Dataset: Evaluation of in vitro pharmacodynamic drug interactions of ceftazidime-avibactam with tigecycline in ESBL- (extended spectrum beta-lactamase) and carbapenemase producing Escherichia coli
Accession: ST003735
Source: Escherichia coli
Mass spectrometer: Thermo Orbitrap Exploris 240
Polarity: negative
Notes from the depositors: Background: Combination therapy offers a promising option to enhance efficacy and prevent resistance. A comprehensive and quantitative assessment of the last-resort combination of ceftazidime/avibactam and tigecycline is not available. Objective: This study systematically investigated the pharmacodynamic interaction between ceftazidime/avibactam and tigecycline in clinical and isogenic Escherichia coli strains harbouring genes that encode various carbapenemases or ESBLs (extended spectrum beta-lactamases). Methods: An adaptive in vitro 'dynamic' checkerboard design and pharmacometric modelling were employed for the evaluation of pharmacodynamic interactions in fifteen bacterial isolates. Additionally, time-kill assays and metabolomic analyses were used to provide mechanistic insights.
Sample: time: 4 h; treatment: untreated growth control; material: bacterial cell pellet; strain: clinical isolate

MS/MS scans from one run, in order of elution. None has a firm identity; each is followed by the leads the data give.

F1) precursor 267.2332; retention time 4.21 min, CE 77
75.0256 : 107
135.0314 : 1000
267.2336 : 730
Ion formula C17H31O2-; adduct and structure open. A better scan would help confirm this. Some main peaks are unassigned, so the spectrum may be mixed.

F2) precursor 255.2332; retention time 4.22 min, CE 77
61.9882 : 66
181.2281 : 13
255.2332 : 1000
Ion formula C16H31O2-; adduct and structure open. A better scan would help confirm this.

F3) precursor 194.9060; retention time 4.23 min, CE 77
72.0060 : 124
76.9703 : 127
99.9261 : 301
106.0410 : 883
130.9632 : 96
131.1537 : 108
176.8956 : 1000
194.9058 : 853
Reads as inorganic or metal-containing ion.

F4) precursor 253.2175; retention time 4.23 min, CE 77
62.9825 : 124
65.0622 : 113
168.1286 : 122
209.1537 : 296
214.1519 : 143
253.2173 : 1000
Ion formula C16H29O2-; adduct and structure open. Possibly formed in the source.

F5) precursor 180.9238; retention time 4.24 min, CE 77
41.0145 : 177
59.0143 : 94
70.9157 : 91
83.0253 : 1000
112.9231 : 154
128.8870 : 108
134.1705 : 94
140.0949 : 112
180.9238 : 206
No annotation.

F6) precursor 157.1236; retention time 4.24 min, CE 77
49.0287 : 117 <CH5O2->
59.0140 : 1000 <C2H3O2->
130.0410 : 195
157.1241 : 647 <C9H17O2- (precursor)>
Ion C9H17O2-, likely [M-H]- of C9H18O2; structure open. The spectrum may be mixed.
Chance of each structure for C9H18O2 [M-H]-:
- Heptyl acetate, CCCCCCCOC(C)=O 31%
- other 69%

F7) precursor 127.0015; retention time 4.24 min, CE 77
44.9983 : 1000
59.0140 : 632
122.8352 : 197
Reads as salt cluster ion (C3H4O4Na-). A better scan would help confirm this.

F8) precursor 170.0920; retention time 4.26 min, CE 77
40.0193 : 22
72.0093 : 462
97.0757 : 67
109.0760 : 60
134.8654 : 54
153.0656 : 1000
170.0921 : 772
Losses from the precursor: NH3 to 153.0656.

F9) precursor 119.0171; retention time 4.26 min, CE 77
44.0279 : 51
60.9753 : 101 <CHOS->
76.9702 : 558 <CHO2S->
101.0066 : 80 <C4H5OS->
110.0585 : 50
119.0172 : 1000 <C4H7O2S- (precursor)>
Ion formula probably C4H7O2S-. Class: Sulfonyls.

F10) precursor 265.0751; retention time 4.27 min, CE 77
59.0139 : 1000 <C2H3O2->
74.1054 : 48
85.0296 : 100 <C4H5O2->
96.9605 : 133 <HO4S->
Ion C10H17O6S-, likely [M-H]- of C10H18O6S; structure open. A better scan would help confirm this.

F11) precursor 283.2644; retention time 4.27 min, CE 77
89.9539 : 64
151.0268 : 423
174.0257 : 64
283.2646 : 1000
Ion formula probably C18H35O2-.

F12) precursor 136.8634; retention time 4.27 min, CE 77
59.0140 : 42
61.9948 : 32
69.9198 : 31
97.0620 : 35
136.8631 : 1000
Reads as inorganic or metal-containing ion. A better scan would help confirm this. The spectrum may be mixed.

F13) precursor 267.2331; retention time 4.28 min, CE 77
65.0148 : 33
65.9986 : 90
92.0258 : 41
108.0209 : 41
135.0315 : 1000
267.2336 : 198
Ion formula probably C17H31O2-. Some main peaks are unassigned, so the spectrum may be mixed. The spectrum may be mixed.

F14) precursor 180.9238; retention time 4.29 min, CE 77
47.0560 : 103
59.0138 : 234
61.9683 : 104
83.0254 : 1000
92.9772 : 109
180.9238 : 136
No confident match or formula.

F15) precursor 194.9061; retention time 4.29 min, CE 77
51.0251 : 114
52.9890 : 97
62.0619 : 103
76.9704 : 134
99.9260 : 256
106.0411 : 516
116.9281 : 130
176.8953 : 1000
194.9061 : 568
Reads as inorganic or metal-containing ion.

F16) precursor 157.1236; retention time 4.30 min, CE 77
59.0139 : 1000 <C2H3O2->
68.9703 : 82
112.9232 : 161
157.1234 : 571 <C9H17O2- (precursor)>
Ion C9H17O2-, likely [M-H]- of C9H18O2; structure open. The spectrum may be mixed.
Chance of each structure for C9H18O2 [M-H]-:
- Heptyl acetate, CCCCCCCOC(C)=O 31%
- other 69%

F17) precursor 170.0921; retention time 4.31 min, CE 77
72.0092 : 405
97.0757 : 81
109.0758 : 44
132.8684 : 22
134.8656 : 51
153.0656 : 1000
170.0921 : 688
Losses from the precursor: NH3 to 153.0656.

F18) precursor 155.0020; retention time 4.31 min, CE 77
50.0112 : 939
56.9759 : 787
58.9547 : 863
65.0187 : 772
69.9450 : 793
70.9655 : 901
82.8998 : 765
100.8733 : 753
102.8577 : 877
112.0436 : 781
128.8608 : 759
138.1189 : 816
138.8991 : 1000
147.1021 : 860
Reads as inorganic or metal-containing ion.

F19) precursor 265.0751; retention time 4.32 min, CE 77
59.0139 : 1000 <C2H3O2->
85.0298 : 59 <C4H5O2->
96.9605 : 172 <HO4S->
Ion C10H17O6S-, likely [M-H]- of C10H18O6S; structure open. A better scan would help confirm this.

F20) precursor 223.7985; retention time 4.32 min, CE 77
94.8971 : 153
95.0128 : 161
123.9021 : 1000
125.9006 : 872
Reads as inorganic or metal-containing ion. A better scan would help confirm this.

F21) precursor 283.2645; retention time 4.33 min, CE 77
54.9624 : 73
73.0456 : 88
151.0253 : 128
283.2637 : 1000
Ion formula C18H35O2-; adduct and structure open.

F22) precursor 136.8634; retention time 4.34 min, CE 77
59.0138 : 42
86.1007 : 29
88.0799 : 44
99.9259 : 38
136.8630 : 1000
Reads as inorganic or metal-containing ion. A better scan would help confirm this. The spectrum may be mixed.

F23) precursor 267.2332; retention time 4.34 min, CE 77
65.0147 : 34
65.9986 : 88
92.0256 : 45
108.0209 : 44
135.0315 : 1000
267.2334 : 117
Ion formula probably C17H31O2-. Some main peaks are unassigned, so the spectrum may be mixed. The spectrum may be mixed.

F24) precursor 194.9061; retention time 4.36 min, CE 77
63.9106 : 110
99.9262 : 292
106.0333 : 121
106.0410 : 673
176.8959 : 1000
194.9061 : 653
Reads as inorganic or metal-containing ion. A better scan would help confirm this.

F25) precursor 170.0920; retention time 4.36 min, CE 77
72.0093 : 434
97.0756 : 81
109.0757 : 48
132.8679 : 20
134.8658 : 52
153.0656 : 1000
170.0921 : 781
Losses from the precursor: NH3 to 153.0656.

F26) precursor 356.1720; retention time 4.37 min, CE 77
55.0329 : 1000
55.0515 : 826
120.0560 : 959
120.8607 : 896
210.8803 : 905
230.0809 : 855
Ion formula probably C17H26NO7-. A better scan would help confirm this. Some main peaks are unassigned, so the spectrum may be mixed.

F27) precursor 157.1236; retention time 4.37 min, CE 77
59.0139 : 1000 <C2H3O2->
115.0300 : 89
157.1236 : 530 <C9H17O2- (precursor)>
Ion C9H17O2-, likely [M-H]- of C9H18O2; structure open. A better scan would help confirm this. The spectrum may be mixed.
Chance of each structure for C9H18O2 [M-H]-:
- Heptyl acetate, CCCCCCCOC(C)=O 26%
- other 74%

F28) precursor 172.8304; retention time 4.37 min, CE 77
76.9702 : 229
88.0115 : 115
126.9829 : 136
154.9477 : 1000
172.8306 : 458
Reads as inorganic or metal-containing ion. The spectrum may be mixed.

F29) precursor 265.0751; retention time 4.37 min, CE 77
59.0139 : 1000 <C2H3O2->
79.9576 : 71
85.0303 : 75 <C4H5O2->
96.9602 : 112 <HO4S->
Ion C10H17O6S-, likely [M-H]- of C10H18O6S; structure open. A better scan would help confirm this.
